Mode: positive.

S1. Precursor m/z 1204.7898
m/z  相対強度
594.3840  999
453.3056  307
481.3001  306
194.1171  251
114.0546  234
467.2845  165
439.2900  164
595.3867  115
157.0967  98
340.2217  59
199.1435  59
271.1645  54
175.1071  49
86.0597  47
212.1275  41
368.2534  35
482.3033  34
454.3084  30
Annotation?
Ion C60H106N11O14+, likely [2M+NH4]+ of C30H51N5O7; structure open. This ion alone may not settle the call. Observed at 5.5 min.
Peak formulas, by exact mass: m/z 86.0597 C4H8NO+; m/z 114.0546 C5H8NO2+; m/z 157.0967 C7H13N2O2+; m/z 175.1071 C7H15N2O3+; m/z 194.1171 C11H16NO2+; m/z 199.1435 C10H19N2O2+; m/z 212.1275 C11H18NO3+; m/z 271.1645 C13H23N2O4+; m/z 340.2217 C17H30N3O4+

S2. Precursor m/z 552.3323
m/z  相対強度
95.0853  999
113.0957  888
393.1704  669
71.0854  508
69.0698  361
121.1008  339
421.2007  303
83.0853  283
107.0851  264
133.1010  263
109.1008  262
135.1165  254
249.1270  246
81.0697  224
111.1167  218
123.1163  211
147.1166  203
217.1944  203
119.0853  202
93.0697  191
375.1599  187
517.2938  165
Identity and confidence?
Small ions: 147.1166 C11H15+, 135.1165 C10H15+, 133.1010 C10H13+, 123.1163 C9H15+, 121.1008 C9H13+, 119.0853 C9H11+, 113.0957 C7H13O+, 111.1167 C8H15+, 109.1008 C8H13+, 107.0851 C8H11+, 95.0853 C7H11+, 93.0697 C7H9+, 83.0853 C6H11+, 81.0697 C6H9+, 71.0854 C5H11+, 69.0698 C5H9+. Formula candidates: C33H46NO6+ 0.15. Observed at 5.6 min.

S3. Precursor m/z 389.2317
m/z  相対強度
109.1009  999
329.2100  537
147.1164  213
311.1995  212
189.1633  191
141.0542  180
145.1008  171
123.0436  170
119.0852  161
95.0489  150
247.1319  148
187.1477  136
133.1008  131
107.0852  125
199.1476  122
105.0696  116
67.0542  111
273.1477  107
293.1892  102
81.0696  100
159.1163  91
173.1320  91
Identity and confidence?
Ion C23H33O5+, likely [M+H]+ of C23H32O5; structure open. Likely class: Prenol lipids. Observed at 5.6 min.
Peak formulas, by exact mass: m/z 67.0542 C5H7+; m/z 81.0696 C6H9+; m/z 95.0489 C6H7O+; m/z 105.0696 C8H9+; m/z 107.0852 C8H11+; m/z 109.1009 C8H13+; m/z 119.0852 C9H11+; m/z 123.0436 C7H7O2+; m/z 133.1008 C10H13+; m/z 141.0542 C7H9O3+; m/z 145.1008 C11H13+; m/z 147.1164 C11H15+; m/z 159.1163 C12H15+; m/z 173.1320 C13H17+; m/z 187.1477 C14H19+; m/z 189.1633 C14H21+; m/z 199.1476 C15H19+ loss of C8H14O5; m/z 247.1319 C15H19O3+ loss of C8H14O2; m/z 273.1477 C17H21O3+ loss of C6H12O2; m/z 293.1892 C21H25O+ loss of C2H8O4; m/z 311.1995 C21H27O2+ loss of C2H6O3; m/z 329.2100 C21H29O3+ loss of C2H4O2

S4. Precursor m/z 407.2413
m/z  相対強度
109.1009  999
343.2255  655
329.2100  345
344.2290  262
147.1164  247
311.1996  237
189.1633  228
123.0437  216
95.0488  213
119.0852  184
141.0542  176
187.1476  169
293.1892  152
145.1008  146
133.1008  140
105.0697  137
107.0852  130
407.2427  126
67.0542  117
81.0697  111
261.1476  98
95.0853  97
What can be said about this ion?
Ion C23H35O6+, likely [M+H]+ of C23H34O6; structure open. Observed at 5.6 min.
Peak formulas, by exact mass: m/z 67.0542 C5H7+; m/z 81.0697 C6H9+; m/z 95.0488 C6H7O+; m/z 95.0853 C7H11+; m/z 105.0697 C8H9+; m/z 107.0852 C8H11+; m/z 109.1009 C8H13+; m/z 119.0852 C9H11+; m/z 123.0437 C7H7O2+; m/z 133.1008 C10H13+; m/z 141.0542 C7H9O3+; m/z 145.1008 C11H13+; m/z 147.1164 C11H15+; m/z 187.1476 C14H19+; m/z 189.1633 C14H21+; m/z 261.1476 C16H21O3+ loss of C7H14O3; m/z 293.1892 C21H25O+ loss of C2H10O5; m/z 311.1996 C21H27O2+ loss of C2H8O4; m/z 329.2100 C21H29O3+ loss of C2H6O3; m/z 343.2255 C22H31O3+ loss of CH2O2 + H2O; m/z 407.2427 C23H35O6+ precursor

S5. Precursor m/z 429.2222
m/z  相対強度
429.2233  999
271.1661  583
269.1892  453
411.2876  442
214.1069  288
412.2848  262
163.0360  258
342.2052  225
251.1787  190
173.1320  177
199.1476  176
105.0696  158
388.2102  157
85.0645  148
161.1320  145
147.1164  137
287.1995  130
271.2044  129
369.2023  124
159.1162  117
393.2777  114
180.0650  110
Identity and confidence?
Ion C23H34NaO6+, likely [M+Na]+ of C23H34O6; structure open. Observed at 5.6 min.
Peak formulas, by exact mass: m/z 85.0645 C5H9O+; m/z 105.0696 C8H9+; m/z 147.1164 C11H15+; m/z 159.1162 C12H15+; m/z 161.1320 C12H17+; m/z 163.0360 C7H8NaO3+; m/z 173.1320 C13H17+; m/z 199.1476 C15H19+; m/z 251.1787 C19H23+ loss of C4H11NaO6; m/z 269.1892 C19H25O+ loss of C4H9NaO5; m/z 271.1661 C16H24NaO2+ loss of C7H10O4; m/z 271.2044 C19H27O+ loss of C4H7NaO5; m/z 287.1995 C19H27O2+ loss of C4H7NaO4; m/z 369.2023 C21H30NaO4+ loss of C2H4O2; m/z 429.2233 C23H34NaO6+ precursor

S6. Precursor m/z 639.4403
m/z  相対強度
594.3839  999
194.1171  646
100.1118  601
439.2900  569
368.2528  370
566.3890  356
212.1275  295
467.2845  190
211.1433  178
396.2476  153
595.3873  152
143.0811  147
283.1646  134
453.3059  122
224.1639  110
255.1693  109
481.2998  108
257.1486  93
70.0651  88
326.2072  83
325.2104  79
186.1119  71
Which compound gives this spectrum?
Mass differences fit C2H7N to 594.3839. Small ions: 143.0811 C6H11N2O2+, 100.1118 C6H14N+, 70.0651 C4H8N+. Observed at 5.6 min.

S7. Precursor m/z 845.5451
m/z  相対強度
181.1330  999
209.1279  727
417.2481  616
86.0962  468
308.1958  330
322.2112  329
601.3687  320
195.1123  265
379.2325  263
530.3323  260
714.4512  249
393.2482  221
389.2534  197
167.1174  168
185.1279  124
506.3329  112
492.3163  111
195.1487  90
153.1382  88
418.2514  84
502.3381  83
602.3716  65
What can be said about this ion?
Small ions: 167.1174 C9H15N2O+, 153.1382 C9H17N2+, 86.0962 C5H12N+. Commonly read as 86.0962 (leucine or isoleucine immonium), though other structures fit. Observed at 5.6 min.

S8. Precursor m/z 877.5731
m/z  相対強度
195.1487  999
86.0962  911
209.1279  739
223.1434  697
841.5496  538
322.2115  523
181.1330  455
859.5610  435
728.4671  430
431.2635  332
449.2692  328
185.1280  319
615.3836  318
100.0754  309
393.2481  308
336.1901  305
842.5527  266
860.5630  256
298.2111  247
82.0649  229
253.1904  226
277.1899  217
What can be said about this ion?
Mass differences fit H2O to 859.5610. Small ions: 100.0754 C5H10NO+, 86.0962 C5H12N+, 82.0649 C5H8N+. Commonly read as 86.0962 (leucine or isoleucine immonium), though other structures fit. Observed at 5.6 min.

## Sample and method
Sample origin: Alternaria
Acquired on: Q Exactive
Study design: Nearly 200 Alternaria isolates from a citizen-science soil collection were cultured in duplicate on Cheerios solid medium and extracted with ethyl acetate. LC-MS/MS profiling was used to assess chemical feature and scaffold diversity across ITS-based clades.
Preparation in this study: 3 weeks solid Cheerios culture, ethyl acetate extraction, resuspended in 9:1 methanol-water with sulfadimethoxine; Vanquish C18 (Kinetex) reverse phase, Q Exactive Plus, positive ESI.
Extract: ethyl acetate
Time: 3 weeks
Material: fungal culture extract
Method: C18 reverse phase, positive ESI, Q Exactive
Project: Chemical and Genetic Fungal Diversity
Repository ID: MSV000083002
